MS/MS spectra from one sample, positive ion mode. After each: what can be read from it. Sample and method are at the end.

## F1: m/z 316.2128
217.1300 (6), 216.1235 (40, C10H18NO4+), 176.0921 (7, C7H14NO4+), 159.0668 (18, C7H11O4+), 150.0633 (15), 149.0597 (100, C9H9O2+), 115.0390 (7, C5H7O3+), 106.0370 (8), 105.0343 (57, C7H5O+), 99.0462 (5)
What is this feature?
[M+H]+ of C16H29NO5; a weak lead is COC(=O)CCC(=O)OCCN1C(C)(C)CC(O)CC1(C)C or something close to it. This scan alone may not settle the call. Estimated probability 0.52. RT = 1.5 min.
Structure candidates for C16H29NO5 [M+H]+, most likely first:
- COC(=O)CCC(=O)OCCN1C(C)(C)CC(O)CC1(C)C: 33%
- C=C(CC(=O)OC)OOCCN1C(C)(C)CC(O)CC1(C)C: 6%
- COC(=O)CCC(=O)OCCN1C(C)(C)CCC(O)C1(C)C: 4%
- none of these: 57%

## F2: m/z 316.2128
316.2109 (5, C16H30NO5+ precursor), 150.0637 (12), 149.0596 (100, C9H9O2+), 123.1166 (8, C9H15+), 115.0385 (4, C5H7O3+), 105.0348 (46, C7H5O+), 103.0944 (5), 102.0917 (30, C5H12NO+), 84.0826 (4, C5H10N+)
What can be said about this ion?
Tentatively the lipid CAR 9:1;O (C16H29NO5, [M+H]+). This scan alone may not settle the call. Estimated probability 0.58. RT = 2.4 min

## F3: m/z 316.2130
316.2123 (8, C16H30NO5+ precursor), 150.0646 (17), 149.0602 (100, C9H9O2+), 128.1086 (4), 123.1164 (18, C9H15+), 115.0401 (6, C5H7O3+), 105.0344 (63, C7H5O+), 102.0921 (35, C5H12NO+)
Best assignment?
Tentatively the lipid CAR 9:1;O (C16H29NO5, [M+H]+). This scan alone may not settle the call. Estimated probability 0.60. RT = 2.4 min

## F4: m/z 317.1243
263.0932 (10, C14H15O5+), 209.0796 (14, C11H13O4+), 197.0816 (23, C10H13O4+), 194.0573 (31), 191.0705 (8, C11H11O3+), 182.0576 (37), 180.0458 (7), 179.0372 (11), 178.0638 (16), 167.0689 (24, C9H11O3+), 152.0461 (7), 150.0633 (11), 149.0602 (100, C9H9O2+), 105.0339 (49, C7H5O+)
Which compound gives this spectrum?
Likely formula C14H20O8 ([M+H]+, ion C14H21O8+). This scan alone may not settle the call. Estimated probability 0.77. RT = 2.6 min

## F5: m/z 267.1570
267.1567 (100, C13H24NaO4+ precursor), 265.1408 (13), 249.1468 (4, C13H22NaO3+), 207.0997 (5, C10H16NaO3+), 107.0877 (3), 105.0717 (3, C8H9+), 95.0863 (3, C7H11+)
Which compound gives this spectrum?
Ion formula probably C13H24NaO4+. Estimated probability 0.68. RT = 3.1 min

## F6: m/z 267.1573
267.1576 (100, C13H24NaO4+ precursor), 265.1414 (13), 250.1435 (1), 249.1470 (17, C13H22NaO3+), 175.0197 (1)
Best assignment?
[M+Na]+ of C13H24O4; a weak lead is Brassylic acid, O=C(O)CCCCCCCCCCCC(=O)O or something close to it. Estimated probability 0.54. RT = 3.4 min.
Structure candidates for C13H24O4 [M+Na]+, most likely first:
- Brassylic acid, O=C(O)CCCCCCCCCCCC(=O)O: 41%
- 7-Megastigmene-3,5,6,9-tetraol, CC(O)C=CC1(O)C(C)(C)CC(O)CC1(C)O: 3%
- none of these: 56%

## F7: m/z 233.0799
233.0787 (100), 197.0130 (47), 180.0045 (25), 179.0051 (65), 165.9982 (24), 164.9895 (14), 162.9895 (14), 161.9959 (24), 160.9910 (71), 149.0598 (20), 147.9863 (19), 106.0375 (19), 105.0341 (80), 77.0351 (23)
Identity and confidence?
Likely 2-(2-Hydroxyethoxy)ethyl benzoate, O=C(OCCOCCO)c1ccccc1 (C11H14O4, [M+Na]+). Much of the strong signal is not assigned to this ion. RT = 3.8 min

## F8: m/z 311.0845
311.0826 (15, C12H15N4O4S+ precursor), 245.1062 (10, C12H13N4O2+), 230.0836 (5), 218.0256 (8), 173.0589 (10), 157.0816 (8), 156.0777 (100, C6H10N3O2+), 156.0127 (35, C6H6NO2S+), 155.0702 (7, C8H11O3+), 154.0615 (7, C6H8N3O2+), 149.0621 (6), 127.0508 (5, C5H7N2O2+), 108.0459 (49, C6H6NO+), 92.0512 (18)
What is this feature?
[M+H]+ of C12H14N4O4S; a weak lead is Sulfadimethoxine, COc1cc(NS(=O)(=O)c2ccc(N)cc2)nc(OC)n1 or something close to it. This scan alone may not settle the call. Estimated probability 0.58. RT = 3.9 min.
Structure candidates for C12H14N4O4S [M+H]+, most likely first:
- Sulfadimethoxine, COc1cc(NS(=O)(=O)c2ccc(N)cc2)nc(OC)n1: 40%
- Sulfadoxine, COc1ncnc(NS(=O)(=O)c2ccc(N)cc2)c1OC: 10%
- sulphamoprine, COc1cc(OC)nc(NS(=O)(=O)c2ccc(N)cc2)n1: 9%
- none of these: 41%

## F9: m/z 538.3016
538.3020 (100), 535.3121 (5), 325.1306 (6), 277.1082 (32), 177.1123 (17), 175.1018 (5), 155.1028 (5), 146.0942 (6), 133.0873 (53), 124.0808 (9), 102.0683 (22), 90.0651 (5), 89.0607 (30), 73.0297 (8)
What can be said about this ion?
Fragments with one fitting formula: 89.0607 C4H9O2+, 73.0297 C3H5O2+. RT = 3.9 min

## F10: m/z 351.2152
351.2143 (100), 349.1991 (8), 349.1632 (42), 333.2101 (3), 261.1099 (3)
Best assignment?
Ion formula probably C18H32NaO5+. This scan alone may not settle the call. RT = 4.2 min

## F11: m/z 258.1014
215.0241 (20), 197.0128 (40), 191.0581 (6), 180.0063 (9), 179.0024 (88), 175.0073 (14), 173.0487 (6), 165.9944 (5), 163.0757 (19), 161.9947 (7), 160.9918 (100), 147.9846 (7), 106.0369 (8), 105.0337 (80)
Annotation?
Likely metal adduct ion. Estimated probability 0.55. RT = 4.5 min

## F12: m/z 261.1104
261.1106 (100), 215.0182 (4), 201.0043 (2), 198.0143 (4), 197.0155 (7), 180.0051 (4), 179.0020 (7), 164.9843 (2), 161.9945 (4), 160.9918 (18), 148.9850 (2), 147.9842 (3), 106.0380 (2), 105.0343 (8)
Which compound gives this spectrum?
The ion is C13H18NaO4+. This ion alone may not settle the call. RT = 4.5 min

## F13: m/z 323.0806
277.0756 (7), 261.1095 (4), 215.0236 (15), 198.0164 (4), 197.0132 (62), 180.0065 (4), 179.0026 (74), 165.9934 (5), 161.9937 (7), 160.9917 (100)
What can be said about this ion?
Likely metal adduct ion. Estimated probability 0.71. RT = 4.6 min

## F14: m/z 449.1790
449.1783 (100, C21H30NaO9+ precursor), 447.2848 (1), 447.2330 (1), 334.0986 (6), 333.0948 (27, C15H18NaO7+), 233.0775 (2, C11H14NaO4+)
What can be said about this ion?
Ion formula probably C21H30NaO9+. This scan alone may not settle the call. Estimated probability 0.72. RT = 5.0 min

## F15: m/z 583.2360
583.2347 (98, C26H40NaO13+ precursor), 524.2208 (35), 523.2152 (100, C24H36NaO11+), 465.1951 (6), 464.1884 (11), 463.1933 (78), 403.1734 (30, C20H28NaO7+), 343.1543 (23, C18H24NaO5+), 283.1309 (14), 261.1510 (10, C16H21O3+), 201.1274 (27), 183.1175 (7, C14H15+), 143.0860 (30, C11H11+), 117.0712 (6, C9H9+)
What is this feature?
Likely formula C26H40O13 ([M+Na]+, ion C26H40NaO13+). Estimated probability 0.73. RT = 5.0 min

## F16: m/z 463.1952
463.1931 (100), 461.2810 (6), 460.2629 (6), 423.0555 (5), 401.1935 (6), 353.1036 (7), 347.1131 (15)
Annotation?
Ion formula probably C22H32NaO9+. This scan alone may not settle the call. RT = 5.2 min

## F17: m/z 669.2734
669.2726 (100, C30H46NaO15+ precursor), 611.2568 (8), 610.2554 (21), 609.2508 (61, C28H42NaO13+), 550.2385 (8), 549.2293 (34), 489.2118 (24, C24H34NaO9+), 429.1887 (13, C22H30NaO7+), 369.1656 (6, C20H26NaO5+), 287.1646 (9), 228.1486 (7), 227.1436 (19), 169.1017 (8, C13H13+), 147.0804 (4, C10H11O+)
Identity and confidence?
Likely formula C30H46O15 ([M+Na]+, ion C30H46NaO15+). This scan alone may not settle the call. Estimated probability 0.71. RT = 5.2 min

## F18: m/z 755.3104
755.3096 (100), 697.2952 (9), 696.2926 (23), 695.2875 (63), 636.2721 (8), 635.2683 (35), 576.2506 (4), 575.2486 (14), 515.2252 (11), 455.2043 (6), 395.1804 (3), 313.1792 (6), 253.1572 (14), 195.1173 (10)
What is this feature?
Mass differences fit C2H4O2 to 695.2875, C6H12O6 to 575.2486. RT = 5.4 min

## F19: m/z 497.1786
497.1779 (100, C25H30NaO9+ precursor), 495.1937 (1), 375.1411 (3), 317.1003 (2), 277.0690 (15), 261.1092 (6, C13H18NaO4+), 233.0829 (1, C13H13O4+), 163.0785 (1), 129.0526 (7, C4H10NaO3+)
What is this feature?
Likely formula C25H30O9 ([M+Na]+, ion C25H30NaO9+). This scan alone may not settle the call. Estimated probability 0.86. RT = 5.5 min

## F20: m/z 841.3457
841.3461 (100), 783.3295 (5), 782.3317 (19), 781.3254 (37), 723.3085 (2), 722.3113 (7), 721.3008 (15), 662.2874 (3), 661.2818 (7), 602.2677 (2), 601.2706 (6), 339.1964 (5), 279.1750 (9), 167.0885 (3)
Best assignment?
Mass differences fit C2H4O2 to 781.3254, C6H12O6 to 661.2818. RT = 5.6 min

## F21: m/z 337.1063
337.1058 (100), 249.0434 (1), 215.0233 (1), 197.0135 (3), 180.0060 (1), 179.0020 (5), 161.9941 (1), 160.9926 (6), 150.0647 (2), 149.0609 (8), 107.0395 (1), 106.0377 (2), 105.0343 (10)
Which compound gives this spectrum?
Likely Diethylene glycol dibenzoate, O=C(OCCOCCOC(=O)c1ccccc1)c1ccccc1 (C18H18O5, [M+Na]+). RT = 5.9 min

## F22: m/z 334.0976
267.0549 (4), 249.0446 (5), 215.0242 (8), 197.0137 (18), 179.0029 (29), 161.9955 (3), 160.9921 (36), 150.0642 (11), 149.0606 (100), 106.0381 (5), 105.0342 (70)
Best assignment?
No confident match or formula. RT = 5.9 min

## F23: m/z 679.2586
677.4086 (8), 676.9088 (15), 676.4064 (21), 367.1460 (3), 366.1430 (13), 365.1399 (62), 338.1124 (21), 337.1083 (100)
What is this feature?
Formula candidates: C33H43O15+ (73% of fragment height). RT = 6.5 min

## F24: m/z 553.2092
553.2099 (100, C28H34NaO10+ precursor), 431.1707 (2), 333.0980 (6), 193.0880 (3, C11H13O3+), 150.0653 (4), 149.0618 (41, C9H9O2+), 105.0350 (5, C7H5O+)
Annotation?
Likely formula C28H34O10 ([M+Na]+, ion C28H34NaO10+). Estimated probability 0.76. RT = 6.6 min.
Structure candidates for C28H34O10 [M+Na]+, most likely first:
- bis[2-(2-benzoyloxyethoxy)ethyl] hexanedioate, O=C(CCCCC(=O)OCCOCCOC(=O)c1ccccc1)OCCOCCOC(=O)c1ccccc1: 30%
- none of these: 70%

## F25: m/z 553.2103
553.2098 (100, C28H34NaO10+ precursor), 551.3292 (3), 550.3280 (1), 431.1728 (2), 388.3043 (3), 334.1030 (4), 333.0983 (20), 239.0953 (1), 233.0815 (1), 193.0887 (1), 163.0785 (2), 149.0618 (15, C9H9O2+), 106.0512 (7), 105.0323 (2)
What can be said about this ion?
Likely formula C28H34O10 ([M+Na]+, ion C28H34NaO10+). Estimated probability 0.72. RT = 6.6 min.
Structure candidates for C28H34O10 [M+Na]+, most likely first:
- bis[2-(2-benzoyloxyethoxy)ethyl] hexanedioate, O=C(CCCCC(=O)OCCOCCOC(=O)c1ccccc1)OCCOCCOC(=O)c1ccccc1: 30%
- none of these: 70%

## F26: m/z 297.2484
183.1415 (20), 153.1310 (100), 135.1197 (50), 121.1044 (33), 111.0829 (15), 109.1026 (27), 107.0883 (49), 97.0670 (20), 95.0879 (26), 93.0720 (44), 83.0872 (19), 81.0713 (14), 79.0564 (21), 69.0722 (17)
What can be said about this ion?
Fragments with one fitting formula: 83.0872 C6H11+, 81.0713 C6H9+. RT = 7.0 min

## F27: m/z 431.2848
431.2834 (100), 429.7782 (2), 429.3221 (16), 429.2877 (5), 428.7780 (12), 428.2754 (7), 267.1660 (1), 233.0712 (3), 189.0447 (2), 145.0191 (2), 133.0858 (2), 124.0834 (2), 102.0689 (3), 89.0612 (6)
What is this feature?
Fragments with one fitting formula: 89.0612 C4H9O2+. RT = 7.1 min

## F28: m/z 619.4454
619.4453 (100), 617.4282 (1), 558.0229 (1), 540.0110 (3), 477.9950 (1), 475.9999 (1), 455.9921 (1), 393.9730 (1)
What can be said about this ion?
Ion formula probably C31H64NaO10+. This ion alone may not settle the call. RT = 7.1 min

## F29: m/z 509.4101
507.3344 (23), 475.8105 (6), 475.3102 (11), 327.2012 (9, C14H31O8+), 283.1780 (8, C12H27O7+), 233.0750 (8), 177.1140 (21), 134.0898 (8), 133.0875 (100), 113.1328 (6, C8H17+), 99.1180 (6, C7H15+), 89.0611 (88), 85.1028 (18, C6H13+), 71.0873 (9, C5H11+)
Annotation?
Ion formula probably C27H57O8+. Estimated probability 0.52. RT = 7.2 min.
Structure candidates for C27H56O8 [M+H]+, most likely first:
- CCCCCCCCCCCCCOCCOCCOCCOCCOCCOCCOCCO: 21%
- CC(C)CCCCCCCCCCOCCOCCOCCOCCOCCOCCOCCO: 4%
- none of these: 75%

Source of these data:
Organism or sample type: Homo sapiens
Mass spectrometer: maXis
Preparation in this study: Swabs extracted in 90% ethanol; samples injected in 50% MeOH with 1 uM sulfadimethoxine; C18 reversed-phase UHPLC on a Bruker maXis Impact, positive mode MS/MS.
Sample metadata: clinical group: pregnant; method: C18 RP-UHPLC, positive, Bruker maXis Impact; treatment: after probiotic supplement; material: rectal swab
Data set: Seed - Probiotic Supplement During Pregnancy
